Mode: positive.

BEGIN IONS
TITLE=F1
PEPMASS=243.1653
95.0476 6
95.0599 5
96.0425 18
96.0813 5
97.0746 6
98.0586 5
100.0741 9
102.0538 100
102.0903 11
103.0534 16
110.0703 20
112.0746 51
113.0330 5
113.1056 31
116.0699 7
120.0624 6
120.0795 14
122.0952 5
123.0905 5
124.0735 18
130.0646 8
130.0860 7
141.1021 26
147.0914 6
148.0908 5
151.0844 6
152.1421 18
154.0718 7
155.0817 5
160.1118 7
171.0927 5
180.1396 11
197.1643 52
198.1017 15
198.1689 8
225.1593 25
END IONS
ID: No formula scored well. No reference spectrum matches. Eluted at 227 s.

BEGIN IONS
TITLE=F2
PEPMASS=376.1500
95.0587 3
102.0536 19 C4H8NO2+
104.0518 20 C4H10NS+
105.0541 1
110.0707 6 C5H8N3+
116.0697 100 C5H10NO2+
117.0734 4
120.0797 3
122.0607 6 C7H8NO+
122.0691 6 C6H8N3+
129.1025 2
130.0478 1
130.0663 2
136.0755 6 C8H10NO+
139.0856 2
140.0695 4 C7H10NO2+
145.0610 1
146.0605 2
150.0639 3
157.0599 2
159.0921 3
167.0816 45 C8H11N2O2+
168.0659 3
168.0843 2
185.0922 39 C8H13N2O3+
186.0956 3
188.0712 8
189.0749 1
205.0962 2
215.0857 2
233.0950 28 C9H17N2O3S+
233.1279 3
234.0979 2
247.1108 4
263.1520 2
265.0852 1
END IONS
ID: C15H26N3O6S+; most likely C15H25N3O6S as [M+H]+. No structure assigned. Likely class: Carboxylic acids and derivatives. Eluted at 215 s.
Chance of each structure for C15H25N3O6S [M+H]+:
- Glu-Met-Pro, CSCCC(NC(=O)C(N)CCC(=O)O)C(=O)N1CCCC1C(=O)O: 43%
- other: 57%

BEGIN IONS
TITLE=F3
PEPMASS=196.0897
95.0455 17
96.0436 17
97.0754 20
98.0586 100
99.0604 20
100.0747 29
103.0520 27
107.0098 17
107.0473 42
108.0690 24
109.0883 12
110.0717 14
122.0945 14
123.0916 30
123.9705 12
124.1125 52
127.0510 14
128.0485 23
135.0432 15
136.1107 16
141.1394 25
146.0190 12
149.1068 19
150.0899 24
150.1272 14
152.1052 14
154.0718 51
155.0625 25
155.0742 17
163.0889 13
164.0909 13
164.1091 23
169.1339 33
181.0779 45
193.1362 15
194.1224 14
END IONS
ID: Small ions: 123.0916 C7H11N2+. No formula scored well. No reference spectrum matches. Eluted at 234 s.

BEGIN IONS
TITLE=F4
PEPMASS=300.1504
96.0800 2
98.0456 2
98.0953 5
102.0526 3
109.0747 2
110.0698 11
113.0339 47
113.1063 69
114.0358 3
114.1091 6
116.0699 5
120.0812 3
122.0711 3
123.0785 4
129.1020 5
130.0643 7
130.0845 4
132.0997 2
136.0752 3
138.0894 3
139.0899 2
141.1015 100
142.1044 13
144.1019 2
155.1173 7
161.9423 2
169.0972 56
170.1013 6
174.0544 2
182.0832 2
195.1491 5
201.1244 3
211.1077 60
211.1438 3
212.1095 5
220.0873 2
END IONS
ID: Small ions: 116.0699 C5H10NO2+, 113.1063 C6H13N2+. No formula scored well. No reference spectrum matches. Eluted at 216 s.

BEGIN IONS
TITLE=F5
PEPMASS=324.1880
95.0597 2
98.0569 2
98.0955 3
102.0543 6 C4H8NO2+
106.0630 1
110.0618 4
112.0743 3
116.0695 13 C5H10NO2+
120.0649 2
120.0778 2
121.0730 2
124.1113 5 C8H14N+
128.0691 2
129.1022 2
130.0855 2
134.0698 2
136.0757 2
137.0712 1
139.0855 7 C7H11N2O+
152.0691 2
153.1381 20 C9H17N2+
163.0863 2
163.1221 6 C10H15N2+
164.0940 5
166.0975 3
181.1335 100 C10H17N2O+
182.1366 11
183.0582 3
193.0965 2
197.1661 2
209.1272 3
212.1133 1
213.1216 1
225.1603 4
247.1296 2
265.1561 2
END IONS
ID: Ion formula probably C16H26N3O4+. This scan alone may not settle the call. Eluted at 235 s.

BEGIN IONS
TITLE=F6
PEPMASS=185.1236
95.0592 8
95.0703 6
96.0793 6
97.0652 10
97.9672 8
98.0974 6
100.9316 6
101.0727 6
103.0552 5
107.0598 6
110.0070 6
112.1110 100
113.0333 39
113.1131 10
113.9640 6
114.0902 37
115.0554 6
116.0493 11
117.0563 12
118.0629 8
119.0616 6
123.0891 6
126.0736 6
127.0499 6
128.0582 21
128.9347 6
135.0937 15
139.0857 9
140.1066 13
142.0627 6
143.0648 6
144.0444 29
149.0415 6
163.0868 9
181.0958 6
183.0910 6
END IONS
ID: Small ions: 112.1110 C7H14N+. No formula scored well. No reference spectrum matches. Eluted at 213 s.

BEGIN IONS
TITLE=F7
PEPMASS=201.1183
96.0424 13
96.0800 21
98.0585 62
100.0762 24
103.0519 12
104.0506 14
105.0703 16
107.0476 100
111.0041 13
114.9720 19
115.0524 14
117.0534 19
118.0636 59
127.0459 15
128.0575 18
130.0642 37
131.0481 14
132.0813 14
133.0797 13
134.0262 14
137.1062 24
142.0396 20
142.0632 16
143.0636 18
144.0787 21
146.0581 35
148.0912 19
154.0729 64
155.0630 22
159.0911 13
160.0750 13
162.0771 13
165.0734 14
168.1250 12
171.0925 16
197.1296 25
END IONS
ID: No formula scored well. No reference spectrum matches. Eluted at 212 s.

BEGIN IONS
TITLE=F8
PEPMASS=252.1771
95.0594 4
98.0583 2
102.0533 2
109.0759 3
110.0702 11 C5H8N3+
119.0524 2
120.0798 6 C8H10N+
121.0760 6 C7H9N2+
123.0541 6 C6H7N2O+
128.1066 21 C7H14NO+
129.1014 2
130.0641 4
131.0479 2
132.1015 10
133.0750 2
135.0920 5 C8H11N2+
136.0626 10
137.0709 3
139.0842 2
149.0693 7 C8H9N2O+
149.1058 4
150.0778 5
151.0868 15 C8H11N2O+
152.0901 2
163.0865 15 C9H11N2O+ (C3H11N3 lost)
164.0942 19
165.1015 9 C9H13N2O+ (C3H9N3 lost)
165.1385 3
170.0618 2
177.1012 5 C10H13N2O+ (C2H9N3 lost)
191.1193 5
193.1333 100 C11H17N2O+ (CH5N3 lost)
194.1357 17
195.1388 3
233.1418 2
235.1566 3
END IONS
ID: Ion formula probably C12H22N5O+. This scan alone may not settle the call. Eluted at 229 s.
Chance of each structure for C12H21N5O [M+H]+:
- CC(C)C1C(=O)C(CCCNC(=N)N)=NC=C1N: 12%
- CCC(C)c1ncc(CCCNC(=N)N)[nH]c1=O (in silico): 5%
- Arglecin, CC(C)Cc1ncc(CCCNC(=N)N)[nH]c1=O: 4%
- other: 79%

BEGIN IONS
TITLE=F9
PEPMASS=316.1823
102.0536 7 C4H8NO2+
114.0905 1
116.0696 100 C5H10NO2+
117.0733 5
128.1061 10 C7H14NO+
130.0490 7 C5H8NO3+
130.0632 2
142.0855 10 C7H12NO2+
143.0881 1
148.0600 6 C5H10NO4+
169.1337 1
173.1285 85 C8H17N2O2+
174.1315 6
188.0714 2
201.1234 3
229.1554 1
END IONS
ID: C14H26N3O5+; most likely C14H25N3O5 as [M+H]+. No structure assigned. Likely class: Carboxylic acids and derivatives. Eluted at 212 s.
Chance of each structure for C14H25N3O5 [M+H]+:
- Thr-Val-Pro, CC(C)C(NC(=O)C(N)C(C)O)C(=O)N1CCCC1C(=O)O: 13%
- Ser-Ile-Pro, CCC(C)C(NC(=O)C(N)CO)C(=O)N1CCCC1C(=O)O: 8%
- Ser-Leu-Pro, CC(C)CC(NC(=O)C(N)CO)C(=O)N1CCCC1C(=O)O: 4%
- other: 75%

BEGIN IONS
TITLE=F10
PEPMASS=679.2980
116.0695 53 C5H10NO2+
129.1012 5
134.0707 24 C7H8N3+
135.0546 7 C7H7N2O+
135.0751 5
173.1295 10
179.0929 10
201.1226 10 C9H17N2O3+
206.1298 13
213.1234 21 C10H17N2O3+
226.1187 9
227.1023 9
229.1203 5
233.1394 5
234.1240 20
261.1363 8 C18H17N2+
262.1309 20
263.1382 8 C14H19N2O3+
290.1243 28
306.1577 7
308.1343 9
316.1853 6
381.1751 9
388.1626 8
389.1942 10
405.1878 100
406.1918 21
408.1899 18
417.1866 10
453.2092 16
504.2531 5
532.2485 14
536.2422 8
564.2405 30
565.2397 9
679.3018 43
END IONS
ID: Ion formula probably C29H43N8O11+. Eluted at 229 s.

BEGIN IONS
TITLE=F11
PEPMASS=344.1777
95.0587 1
96.0796 2
98.0226 3
98.0575 1
98.0955 1
110.0698 2
110.0957 1
113.1070 2
115.0491 2
116.0334 1
116.0697 100 C5H10NO2+
117.0726 6
120.0547 1
120.0798 2
129.1011 1
130.0490 1
133.0603 1
134.0709 2
138.0906 2
141.1016 7 C7H13N2O+
142.0852 2
142.1034 1
153.1385 2
155.1166 2
156.1014 17 C8H14NO2+
157.1045 2
166.0857 2
181.1332 7 C10H17N2O+
183.1135 4
184.0961 3
201.1233 60 C9H17N2O3+
202.1266 6
END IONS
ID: C15H26N3O6+; most likely C15H25N3O6 as [M+H]+. No structure assigned. Likely class: Carboxylic acids and derivatives. Eluted at 225 s.
Chance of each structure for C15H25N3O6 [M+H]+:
- Asp-Ile-Pro, CCC(C)C(NC(=O)C(N)CC(=O)O)C(=O)N1CCCC1C(=O)O: 28%
- Asp-Leu-Pro, CC(C)CC(NC(=O)C(N)CC(=O)O)C(=O)N1CCCC1C(=O)O: 5%
- other: 67%

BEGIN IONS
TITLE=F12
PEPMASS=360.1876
98.0585 8 C5H8NO+
98.0953 4
102.0530 7 C4H8NO2+
103.0529 4 C8H7+
110.0701 7 C5H8N3+
113.0698 2
116.0697 47 C5H10NO2+
117.0725 2
120.0800 100 C8H10N+
121.0832 8
126.0542 5 C6H8NO2+
129.1023 6
130.0490 4 C5H8NO3+
132.1010 5 C6H14NO2+
139.0499 6 C6H7N2O2+
139.0863 2
156.0788 3
167.0441 3
180.1140 3
181.1336 9 C10H17N2O+
183.0886 2
198.1130 2
209.0561 8 C9H9N2O4+
213.1233 90 C10H17N2O3+
214.1262 11
215.1348 3
216.0874 26
217.0895 4
217.1336 21 C13H17N2O+
220.0883 3
227.0646 2
227.1045 2
245.1282 13 C14H17N2O2+
246.1342 3
261.1456 3
331.1145 2
END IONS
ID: [M+H]+ of C19H25N3O4; probably Phe-Pro-Pro, NC(Cc1ccccc1)C(=O)N1CCCC1C(=O)N1CCCC1C(=O)O or a near isomer. Likely class: Polypeptides. Eluted at 228 s.
Chance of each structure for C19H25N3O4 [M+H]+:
- Phe-Pro-Pro, NC(Cc1ccccc1)C(=O)N1CCCC1C(=O)N1CCCC1C(=O)O: 74%
- other: 26%

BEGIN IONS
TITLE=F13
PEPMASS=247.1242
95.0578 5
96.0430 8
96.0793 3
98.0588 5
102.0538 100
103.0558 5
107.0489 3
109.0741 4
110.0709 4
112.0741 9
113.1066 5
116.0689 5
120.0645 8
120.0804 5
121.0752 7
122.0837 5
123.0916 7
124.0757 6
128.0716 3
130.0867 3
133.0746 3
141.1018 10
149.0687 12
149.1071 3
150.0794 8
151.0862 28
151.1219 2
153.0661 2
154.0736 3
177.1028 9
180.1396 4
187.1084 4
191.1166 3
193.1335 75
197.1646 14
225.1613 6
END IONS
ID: Small ions: 123.0916 C7H11N2+, 120.0645 C4H10NO3+. No formula scored well. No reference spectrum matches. Eluted at 226 s.

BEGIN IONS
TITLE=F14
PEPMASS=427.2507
98.0955 12 C6H12N+
102.0544 8 C4H8NO2+
110.0697 10 C5H8N3+
112.0744 7 C6H10NO+
112.1111 15 C7H14N+
116.0694 100 C5H10NO2+
120.0801 12 C8H10N+
126.0540 7 C6H8NO2+
129.1020 13
130.0487 17 C5H8NO3+
133.0597 14 C4H9N2O3+
136.0748 7 C8H10NO+
141.1381 12 C8H17N2+
155.1168 42 C8H15N2O+
156.0766 8 C6H10N3O2+
157.0606 9 C6H9N2O3+
169.1334 33 C9H17N2O+
175.0710 9 C6H11N2O4+
183.1136 16
183.1490 34 C10H19N2O+
184.0718 7 C7H10N3O3+
185.0915 24 C8H13N2O3+
197.0907 11 C9H13N2O3+
197.1281 79 C10H17N2O2+
203.0660 17 C7H11N2O5+
211.1435 16 C11H19N2O2+
213.0881 12
213.1233 38 C10H17N2O3+
214.1243 9
215.1404 8
217.1172 14 C9H17N2O4+
229.1544 8 C11H21N2O3+
235.1547 12
288.1533 11 C12H22N3O5+
296.1971 7 C15H26N3O3+
298.1381 9 C13H20N3O5+
END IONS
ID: C20H35N4O6+; most likely C20H34N4O6 as [M+H]+. No structure assigned. Eluted at 221 s.

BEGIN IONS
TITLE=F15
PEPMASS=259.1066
95.0603 1
100.1109 2
103.0533 25 C8H7+
110.0683 1
116.0698 38 C5H10NO2+
117.0567 1
117.0729 1
118.0651 1
120.0798 100 C8H10N+
121.0644 3
121.0830 2
129.1014 2
130.0646 12 C9H8N+
169.0758 2
END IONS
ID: Composition C14H15N2O3+; not identified further. This scan alone may not settle the call. Eluted at 226 s.

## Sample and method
Source: Photorhabdus or Xenorhabdus
Instrument: impact
Preparation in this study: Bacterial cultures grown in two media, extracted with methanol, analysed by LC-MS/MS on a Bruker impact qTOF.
Material: bacterial culture extract
Method: Bruker impact qTOF LC-MS/MS
Extract: methanol
Dataset: PhotoXeno Thai screen
